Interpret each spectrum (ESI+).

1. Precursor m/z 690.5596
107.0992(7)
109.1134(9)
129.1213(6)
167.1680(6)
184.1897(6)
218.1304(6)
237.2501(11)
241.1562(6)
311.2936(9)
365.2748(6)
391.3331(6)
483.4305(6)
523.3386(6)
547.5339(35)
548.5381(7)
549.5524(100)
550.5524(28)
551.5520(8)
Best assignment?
Tentative formulas, best first: C42H77NO4P+ (79% of fragment height). RT = 715 s

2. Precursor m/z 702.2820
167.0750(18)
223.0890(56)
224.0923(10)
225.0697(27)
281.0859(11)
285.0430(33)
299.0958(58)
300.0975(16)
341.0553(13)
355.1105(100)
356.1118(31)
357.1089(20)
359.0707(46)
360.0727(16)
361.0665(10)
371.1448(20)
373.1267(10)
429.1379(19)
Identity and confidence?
Tentative formulas, best first: C32H48NO14S+ (100% of fragment height). RT = 774 s

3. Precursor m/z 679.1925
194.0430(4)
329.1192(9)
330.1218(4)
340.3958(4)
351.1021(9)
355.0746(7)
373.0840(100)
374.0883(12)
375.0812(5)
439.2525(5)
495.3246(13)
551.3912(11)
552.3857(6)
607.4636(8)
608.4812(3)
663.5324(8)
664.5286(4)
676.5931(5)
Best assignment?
Tentative formulas, best first: C31H35O17+ (57% of fragment height). RT = 779 s

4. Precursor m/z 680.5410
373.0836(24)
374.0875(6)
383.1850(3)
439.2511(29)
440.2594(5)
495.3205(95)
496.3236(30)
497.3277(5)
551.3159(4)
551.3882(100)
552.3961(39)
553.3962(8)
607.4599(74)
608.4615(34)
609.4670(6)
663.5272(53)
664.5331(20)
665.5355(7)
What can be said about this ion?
Tentative formulas, best first: C40H74NO7+ (85% of fragment height); C35H74N3O9+ (83% of fragment height). RT = 802 s

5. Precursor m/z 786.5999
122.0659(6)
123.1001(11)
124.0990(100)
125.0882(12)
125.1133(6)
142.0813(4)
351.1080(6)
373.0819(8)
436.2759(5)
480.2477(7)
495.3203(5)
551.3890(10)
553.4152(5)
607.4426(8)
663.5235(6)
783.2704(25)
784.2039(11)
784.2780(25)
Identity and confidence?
Best ion formula, uncertain: C44H85NO8P+. Some main peaks are unassigned, so the spectrum may be mixed. RT = 806 s

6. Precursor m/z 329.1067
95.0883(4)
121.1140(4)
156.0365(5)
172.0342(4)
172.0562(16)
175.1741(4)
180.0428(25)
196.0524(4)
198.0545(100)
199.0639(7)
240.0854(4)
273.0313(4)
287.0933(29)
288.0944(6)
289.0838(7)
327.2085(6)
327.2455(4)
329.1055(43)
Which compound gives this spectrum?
Losses from the precursor: C2H2O to 287.0933. Tentative formulas, best first: C16H17N4O2S+ (71% of fragment height). RT = 810 s

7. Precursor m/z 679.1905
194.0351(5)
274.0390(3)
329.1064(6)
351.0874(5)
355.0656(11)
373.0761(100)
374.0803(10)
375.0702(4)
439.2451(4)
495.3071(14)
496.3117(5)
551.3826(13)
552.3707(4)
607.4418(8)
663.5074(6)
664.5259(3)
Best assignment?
Tentative formulas, best first: C31H35O17+ (60% of fragment height). RT = 820 s

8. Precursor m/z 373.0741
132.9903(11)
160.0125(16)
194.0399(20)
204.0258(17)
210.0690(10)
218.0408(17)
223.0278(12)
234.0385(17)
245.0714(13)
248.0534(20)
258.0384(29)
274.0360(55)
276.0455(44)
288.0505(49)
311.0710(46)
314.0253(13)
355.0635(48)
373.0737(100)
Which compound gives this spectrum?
Losses from the precursor: H2O to 355.0635. Tentative formulas, best first: C14H18ClN4O4S+ (97% of fragment height). RT = 832 s

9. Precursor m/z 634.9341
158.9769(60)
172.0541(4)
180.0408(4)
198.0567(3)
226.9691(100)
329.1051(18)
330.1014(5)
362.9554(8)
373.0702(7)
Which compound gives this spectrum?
Likely inorganic or metal-containing ion. RT = 852 s

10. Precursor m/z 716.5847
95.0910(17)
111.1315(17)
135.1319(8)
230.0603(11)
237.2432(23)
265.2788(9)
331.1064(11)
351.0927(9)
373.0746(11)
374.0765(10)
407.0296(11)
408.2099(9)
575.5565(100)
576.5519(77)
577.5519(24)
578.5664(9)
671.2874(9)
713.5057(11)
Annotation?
Tentative formulas, best first: C44H78NO6+ (63% of fragment height). RT = 861 s

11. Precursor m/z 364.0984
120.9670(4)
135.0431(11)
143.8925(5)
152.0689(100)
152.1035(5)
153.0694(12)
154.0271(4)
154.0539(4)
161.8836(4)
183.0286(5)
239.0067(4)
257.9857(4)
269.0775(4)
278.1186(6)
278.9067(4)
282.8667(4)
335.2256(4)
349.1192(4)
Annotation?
Tentative formulas, best first: C12H18N3O10+ (64% of fragment height). RT = 963 s

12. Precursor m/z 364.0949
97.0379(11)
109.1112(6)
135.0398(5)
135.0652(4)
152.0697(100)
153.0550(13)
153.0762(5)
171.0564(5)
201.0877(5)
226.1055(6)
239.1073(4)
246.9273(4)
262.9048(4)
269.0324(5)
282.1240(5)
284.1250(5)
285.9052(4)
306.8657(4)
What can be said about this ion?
Tentative formulas, best first: C16H18N3O5S+ (77% of fragment height). RT = 1000 s

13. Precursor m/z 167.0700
97.0034(7)
103.0612(16)
106.0423(6)
115.0187(24)
119.0241(6)
124.1006(7)
132.9871(7)
133.0251(61)
135.0616(7)
138.0805(6)
139.1352(11)
139.1548(6)
149.0587(6) <C9H9O2+ loss of H2O>
151.0386(100) <C8H7O3+ loss of CH4>
152.0414(22)
153.0441(10)
157.0083(10)
167.0717(40) <C9H11O3+ (precursor)>
What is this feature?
Best ion formula, uncertain: C9H11O3+. The call may need more than this one scan. RT = 1097 s.
Candidates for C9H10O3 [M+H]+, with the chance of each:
- 3-hydroxy-2-methoxy-6-methylcyclohepta-2,4,6-trien-1-one, COc1c(O)ccc(C)cc1=O 5%
- 3-hydroxy-2-methoxy-7-methylcyclohepta-2,4,6-trien-1-one, COc1c(O)cccc(C)c1=O 4%
- 2,6-dimethoxybenzaldehyde, COc1cccc(OC)c1C=O 4%
- none of these 87%

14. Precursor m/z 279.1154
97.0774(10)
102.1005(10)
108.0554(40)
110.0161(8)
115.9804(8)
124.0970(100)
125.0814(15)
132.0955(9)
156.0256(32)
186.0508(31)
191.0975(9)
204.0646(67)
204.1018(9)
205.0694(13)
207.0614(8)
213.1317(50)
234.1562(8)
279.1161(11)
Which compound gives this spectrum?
Fragments with one fitting formula: 97.0774 C5H9N2+. RT = 1111 s

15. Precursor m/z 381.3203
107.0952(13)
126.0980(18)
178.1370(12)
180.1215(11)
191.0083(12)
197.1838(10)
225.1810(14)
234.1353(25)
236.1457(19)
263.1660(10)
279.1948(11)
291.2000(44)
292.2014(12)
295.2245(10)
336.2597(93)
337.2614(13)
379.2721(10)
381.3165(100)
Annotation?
Losses from the precursor: C2H7N to 336.2597. RT = 1182 s

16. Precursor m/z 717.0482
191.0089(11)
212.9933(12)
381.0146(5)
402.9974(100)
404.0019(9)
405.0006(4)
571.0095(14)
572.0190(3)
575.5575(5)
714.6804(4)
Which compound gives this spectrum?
Tentative formulas, best first: C30H22O19P+ (73% of fragment height). RT = 1205 s

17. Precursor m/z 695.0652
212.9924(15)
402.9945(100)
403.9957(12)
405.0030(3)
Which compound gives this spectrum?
Tentative formulas, best first: C28H24O19P+ (94% of fragment height). RT = 1207 s

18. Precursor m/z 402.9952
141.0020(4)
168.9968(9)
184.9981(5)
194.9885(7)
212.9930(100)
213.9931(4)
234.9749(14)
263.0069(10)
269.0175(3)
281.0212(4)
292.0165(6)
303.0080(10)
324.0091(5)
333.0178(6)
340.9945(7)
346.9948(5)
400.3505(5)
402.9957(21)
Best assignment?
Tentative formulas, best first: C14H16BrN2O5S+ (93% of fragment height). RT = 1209 s

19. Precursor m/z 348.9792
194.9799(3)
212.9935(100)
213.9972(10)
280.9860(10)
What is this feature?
Tentative formulas, best first: C10H6FN2O9S+ (82% of fragment height). RT = 1213 s

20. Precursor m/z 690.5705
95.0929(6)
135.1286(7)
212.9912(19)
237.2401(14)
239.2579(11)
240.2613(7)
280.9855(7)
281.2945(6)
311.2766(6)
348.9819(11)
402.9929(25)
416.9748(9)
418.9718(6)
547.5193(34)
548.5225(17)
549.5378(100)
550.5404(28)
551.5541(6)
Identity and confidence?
Likely inorganic or metal-containing ion. A better scan would help confirm this. RT = 1228 s

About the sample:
Organism listed for the study: Colostethus panamansis
Instrument: maXis
Sample: medium: R2A broth; setting: dorsal skin; extract: ethyl acetate
Dataset: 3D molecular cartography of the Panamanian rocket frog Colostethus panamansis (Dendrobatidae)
